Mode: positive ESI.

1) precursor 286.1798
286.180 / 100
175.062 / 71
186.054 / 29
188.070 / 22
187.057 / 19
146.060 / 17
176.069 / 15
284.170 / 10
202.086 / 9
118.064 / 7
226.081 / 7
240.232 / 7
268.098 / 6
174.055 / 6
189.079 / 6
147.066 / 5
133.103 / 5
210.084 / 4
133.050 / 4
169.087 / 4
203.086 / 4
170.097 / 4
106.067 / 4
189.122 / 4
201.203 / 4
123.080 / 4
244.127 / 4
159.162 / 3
Likely formula C18H23NO2 ([M+H]+, ion C18H24NO2+). (p = 0.81). Retention time: 10.2 min.
Possible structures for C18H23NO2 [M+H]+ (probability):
0.14 1-hydroxy-2-(non-1-en-1-yl)quinolin-4-one, CCCCCCCC=Cc1cc(=O)c2ccccc2n1O
0.04 3-(3-cyclohexylpropyl)-4-hydroxy-1H-quinolin-2-one, O=c1[nH]c2ccccc2c(O)c1CCCC1CCCCC1
0.03 1-hydroxy-2-[(E)-non-2-enyl]quinolin-4-one, CCCCCCC=CCc1cc(=O)c2ccccc2n1O
0.79 other

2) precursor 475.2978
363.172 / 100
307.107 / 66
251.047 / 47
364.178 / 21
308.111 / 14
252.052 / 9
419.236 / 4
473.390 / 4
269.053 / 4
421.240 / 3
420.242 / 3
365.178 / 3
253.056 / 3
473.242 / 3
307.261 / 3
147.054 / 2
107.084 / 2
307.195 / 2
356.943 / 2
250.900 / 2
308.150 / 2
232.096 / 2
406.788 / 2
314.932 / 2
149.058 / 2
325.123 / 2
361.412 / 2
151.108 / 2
Likely formula C28H43O4P ([M+H]+, ion C28H44O4P+). Likely class: Organic phosphoric acids and derivatives. (p = 0.88). Retention time: 10.2 min.
Possible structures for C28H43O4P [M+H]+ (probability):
0.30 bis(2,4-ditert-butylphenyl) hydrogen phosphate, CC(C)(C)c1ccc(OP(=O)(O)Oc2ccc(C(C)(C)C)cc2C(C)(C)C)c(C(C)(C)C)c1
0.07 bis(2,6-ditert-butylphenyl) hydrogen phosphate, CC(C)(C)c1cccc(C(C)(C)C)c1OP(=O)(O)Oc1c(C(C)(C)C)cccc1C(C)(C)C
0.04 CC(C)(C)CC(C)(C)c1ccc(OP(=O)(O)Oc2ccc(C(C)(C)CC(C)(C)C)cc2)cc1
0.03 bis(3,5-ditert-butylphenyl) hydrogen phosphate, CC(C)(C)c1cc(OP(=O)(O)Oc2cc(C(C)(C)C)cc(C(C)(C)C)c2)cc(C(C)(C)C)c1
0.56 other

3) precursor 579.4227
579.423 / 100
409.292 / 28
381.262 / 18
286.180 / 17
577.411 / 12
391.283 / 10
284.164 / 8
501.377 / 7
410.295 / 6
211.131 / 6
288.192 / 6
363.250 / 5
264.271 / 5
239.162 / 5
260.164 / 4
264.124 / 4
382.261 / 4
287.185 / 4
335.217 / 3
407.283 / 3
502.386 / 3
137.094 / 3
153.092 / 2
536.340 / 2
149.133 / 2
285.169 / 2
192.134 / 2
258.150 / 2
Neutral losses: C6H6 to 501.377. Low-mass fragments fit 149.133 C11H17+. Formula: undetermined. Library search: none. Retention time: 10.3 min.

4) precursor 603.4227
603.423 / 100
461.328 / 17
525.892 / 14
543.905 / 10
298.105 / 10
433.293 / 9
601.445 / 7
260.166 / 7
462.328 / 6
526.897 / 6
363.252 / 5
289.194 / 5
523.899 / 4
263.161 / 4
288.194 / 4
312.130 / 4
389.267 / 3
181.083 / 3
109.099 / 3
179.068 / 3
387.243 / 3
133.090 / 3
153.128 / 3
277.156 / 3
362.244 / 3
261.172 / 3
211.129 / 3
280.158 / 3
Low-mass fragments fit 153.128 C10H17O+. Formula: undetermined. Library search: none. Retention time: 10.2 min.

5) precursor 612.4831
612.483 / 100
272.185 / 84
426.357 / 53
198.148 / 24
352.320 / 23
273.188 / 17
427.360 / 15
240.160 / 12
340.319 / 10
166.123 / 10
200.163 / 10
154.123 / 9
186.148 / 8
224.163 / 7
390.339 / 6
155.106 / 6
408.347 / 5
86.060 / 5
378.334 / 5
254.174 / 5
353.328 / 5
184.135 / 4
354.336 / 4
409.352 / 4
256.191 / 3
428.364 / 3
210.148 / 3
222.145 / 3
Low-mass fragments fit 166.123 C10H16NO+, 154.123 C9H16NO+, 86.060 C4H8NO+. Formula: undetermined. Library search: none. Retention time: 10.3 min.

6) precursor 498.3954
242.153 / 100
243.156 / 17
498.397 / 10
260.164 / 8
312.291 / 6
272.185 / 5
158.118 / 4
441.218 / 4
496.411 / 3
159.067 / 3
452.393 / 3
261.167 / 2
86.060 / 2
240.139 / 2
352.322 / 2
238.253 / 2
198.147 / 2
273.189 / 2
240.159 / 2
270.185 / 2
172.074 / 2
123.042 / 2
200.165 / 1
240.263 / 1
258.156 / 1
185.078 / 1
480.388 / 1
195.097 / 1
Tentative composition C32H52NO3+. (p = 0.72). Retention time: 10.2 min.

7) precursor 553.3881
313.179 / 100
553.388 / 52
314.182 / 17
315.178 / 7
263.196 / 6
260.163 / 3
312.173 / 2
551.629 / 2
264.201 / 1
Likely formula C30H58O5S ([M+Na]+, ion C30H58NaO5S+). (p = 0.71). Retention time: 10.8 min.
Possible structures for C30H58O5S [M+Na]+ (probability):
0.37 Didodecyl 3,3'-sulphinylbispropionate, CCCCCCCCCCCCOC(=O)CC[S+]([O-])CCC(=O)OCCCCCCCCCCCC
0.63 other

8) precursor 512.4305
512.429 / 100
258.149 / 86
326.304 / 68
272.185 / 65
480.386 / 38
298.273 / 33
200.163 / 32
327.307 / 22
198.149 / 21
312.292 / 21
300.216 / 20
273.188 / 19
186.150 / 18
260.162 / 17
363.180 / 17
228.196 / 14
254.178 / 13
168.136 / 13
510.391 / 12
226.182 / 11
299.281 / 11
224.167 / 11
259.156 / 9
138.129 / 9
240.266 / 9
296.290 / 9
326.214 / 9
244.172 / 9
Ranked ion formulas (unconfirmed): C30H58NO5+, score 0.60. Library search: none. Retention time: 10.4 min.

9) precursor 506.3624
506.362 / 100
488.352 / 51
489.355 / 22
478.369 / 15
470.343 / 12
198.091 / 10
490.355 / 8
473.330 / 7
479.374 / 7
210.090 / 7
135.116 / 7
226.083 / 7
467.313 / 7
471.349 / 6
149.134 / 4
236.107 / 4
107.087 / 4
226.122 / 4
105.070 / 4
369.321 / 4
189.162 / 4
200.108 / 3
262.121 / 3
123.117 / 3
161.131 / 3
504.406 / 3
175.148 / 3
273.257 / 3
Neutral losses: H2O to 488.352, CO to 478.369, 2 H2O to 470.343. Low-mass fragments fit 135.116 C10H15+, 123.117 C9H15+, 105.070 C8H9+. Formula: undetermined. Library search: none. Retention time: 10.1 min.

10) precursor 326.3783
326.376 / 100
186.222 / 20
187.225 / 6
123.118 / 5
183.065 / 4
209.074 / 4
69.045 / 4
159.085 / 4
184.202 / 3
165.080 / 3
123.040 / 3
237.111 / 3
Tentatively Didecyl-dimethylammonium, CCCCCCCCCC[N+](C)(C)CCCCCCCCCC or a related isomer (C22H48N, [M]+). Retention time: 10.5 min.

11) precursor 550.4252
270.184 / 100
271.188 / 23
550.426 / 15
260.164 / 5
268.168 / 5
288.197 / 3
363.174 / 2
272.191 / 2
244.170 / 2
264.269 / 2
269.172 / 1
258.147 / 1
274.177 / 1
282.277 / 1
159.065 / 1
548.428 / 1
Tentative composition C36H56NO3+. (p = 0.53). Retention time: 10.3 min.
Possible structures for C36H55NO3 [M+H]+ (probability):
0.11 CCCCCC=CCC=CCCCCCCCC(=O)OCCCCCCCCCc1cc(=O)c2ccccc2[nH]1 (in silico)
0.89 other

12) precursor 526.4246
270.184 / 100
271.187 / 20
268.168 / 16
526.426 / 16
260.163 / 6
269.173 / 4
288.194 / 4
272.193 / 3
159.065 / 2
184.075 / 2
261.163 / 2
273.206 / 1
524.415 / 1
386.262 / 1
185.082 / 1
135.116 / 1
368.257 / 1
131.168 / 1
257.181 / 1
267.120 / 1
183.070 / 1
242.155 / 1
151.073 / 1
Likely formula C34H55NO3 ([M+H]+, ion C34H56NO3+). (p = 0.73). Retention time: 10.9 min.
Possible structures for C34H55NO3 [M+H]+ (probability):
0.13 CCCCCCCCCCCCCCCC(=O)OCCCCCCCCCc1cc(=O)c2ccccc2[nH]1 (in silico)
0.87 other

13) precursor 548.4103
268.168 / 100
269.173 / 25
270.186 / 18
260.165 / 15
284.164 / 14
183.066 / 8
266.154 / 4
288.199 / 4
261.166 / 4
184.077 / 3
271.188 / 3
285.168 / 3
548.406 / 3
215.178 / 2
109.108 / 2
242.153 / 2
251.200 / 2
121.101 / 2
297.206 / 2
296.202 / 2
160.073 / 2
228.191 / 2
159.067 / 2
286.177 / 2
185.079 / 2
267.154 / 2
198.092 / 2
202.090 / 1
Tentative composition C36H54NO3+. (p = 0.50). Retention time: 10.4 min.

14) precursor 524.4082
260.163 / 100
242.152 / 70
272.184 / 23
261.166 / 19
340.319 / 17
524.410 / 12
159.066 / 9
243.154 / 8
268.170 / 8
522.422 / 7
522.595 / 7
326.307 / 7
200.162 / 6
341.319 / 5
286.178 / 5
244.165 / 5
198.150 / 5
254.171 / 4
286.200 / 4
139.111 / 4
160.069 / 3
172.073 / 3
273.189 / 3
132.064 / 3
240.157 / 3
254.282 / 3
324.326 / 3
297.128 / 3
Likely formula C34H53NO3 ([M+H]+, ion C34H54NO3+). (p = 0.83). Retention time: 10.7 min.
Possible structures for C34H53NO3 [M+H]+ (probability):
0.18 CCCCCCCCC=CCCCCCCCC(=O)OCCCCCCCc1cc(=O)c2ccccc2[nH]1 (in silico)
0.82 other

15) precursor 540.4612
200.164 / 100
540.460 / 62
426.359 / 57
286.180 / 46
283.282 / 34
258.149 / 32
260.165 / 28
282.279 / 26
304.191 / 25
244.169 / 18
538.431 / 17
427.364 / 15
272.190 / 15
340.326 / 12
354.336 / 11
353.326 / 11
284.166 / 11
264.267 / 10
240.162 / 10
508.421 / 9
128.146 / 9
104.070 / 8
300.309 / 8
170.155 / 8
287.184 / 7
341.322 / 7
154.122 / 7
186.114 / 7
Low-mass fragments fit 104.070 C4H10NO2+. Ranked ion formulas (unconfirmed): C32H62NO5+, score 0.62. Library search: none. Retention time: 10.8 min.

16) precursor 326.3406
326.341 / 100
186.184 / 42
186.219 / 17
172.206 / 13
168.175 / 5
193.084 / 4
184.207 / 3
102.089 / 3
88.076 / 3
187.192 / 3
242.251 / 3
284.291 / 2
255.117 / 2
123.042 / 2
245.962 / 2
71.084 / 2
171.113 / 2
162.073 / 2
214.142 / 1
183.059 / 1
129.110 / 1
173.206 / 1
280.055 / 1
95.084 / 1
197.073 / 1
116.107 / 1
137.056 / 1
Tentative composition C21H44NO+. A better scan would help confirm this. (p = 0.74). Retention time: 10.0 min.

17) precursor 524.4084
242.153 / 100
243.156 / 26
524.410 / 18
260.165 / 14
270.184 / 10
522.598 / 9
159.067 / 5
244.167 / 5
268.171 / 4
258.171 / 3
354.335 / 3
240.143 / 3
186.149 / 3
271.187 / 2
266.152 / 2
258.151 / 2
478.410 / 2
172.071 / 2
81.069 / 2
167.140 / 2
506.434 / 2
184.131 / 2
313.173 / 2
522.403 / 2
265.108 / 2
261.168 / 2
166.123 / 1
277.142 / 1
Likely formula C34H53NO3 ([M+H]+, ion C34H54NO3+). A better scan would help confirm this. (p = 0.86). Retention time: 10.3 min.

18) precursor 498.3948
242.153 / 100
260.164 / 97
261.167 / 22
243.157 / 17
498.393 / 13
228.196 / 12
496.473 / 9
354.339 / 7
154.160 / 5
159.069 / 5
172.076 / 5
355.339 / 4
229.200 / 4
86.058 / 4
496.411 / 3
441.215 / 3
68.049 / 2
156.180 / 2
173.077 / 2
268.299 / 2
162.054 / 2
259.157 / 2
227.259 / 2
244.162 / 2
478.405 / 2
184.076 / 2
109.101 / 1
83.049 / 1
Likely formula C32H51NO3 ([M+H]+, ion C32H52NO3+). (p = 0.71). Retention time: 10.6 min.
Possible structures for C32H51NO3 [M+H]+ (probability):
0.13 CCCCCCCCCCCCCCCC(=O)OCCCCCCCc1cc(=O)c2ccccc2[nH]1 (in silico)
0.87 other

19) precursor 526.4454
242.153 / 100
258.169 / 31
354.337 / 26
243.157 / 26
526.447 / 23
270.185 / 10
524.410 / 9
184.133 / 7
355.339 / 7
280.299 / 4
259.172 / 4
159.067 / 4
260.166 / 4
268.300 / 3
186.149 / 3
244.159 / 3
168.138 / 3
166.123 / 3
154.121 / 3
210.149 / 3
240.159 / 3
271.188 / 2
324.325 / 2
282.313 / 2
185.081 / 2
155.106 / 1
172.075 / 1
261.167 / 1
Ranked ion formulas (unconfirmed): C31H60NO5+, score 0.80. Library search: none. Retention time: 10.2 min.

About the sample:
Organism: Pseudomonas aeruginosa
MS platform: impact
Study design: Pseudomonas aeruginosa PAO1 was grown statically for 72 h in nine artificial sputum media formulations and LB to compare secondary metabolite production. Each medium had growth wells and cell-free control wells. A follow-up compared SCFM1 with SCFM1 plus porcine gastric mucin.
Porcine gastric mucin % w/v: 0.5
Setting: static 24-well plate, 37 C
Strain: PAO1
Medium: Soothill artificial sputum medium
Time: 72 h
Data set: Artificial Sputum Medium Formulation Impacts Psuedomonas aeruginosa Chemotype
Tags: artificial sputum medium, ASM, Biofilm
Repository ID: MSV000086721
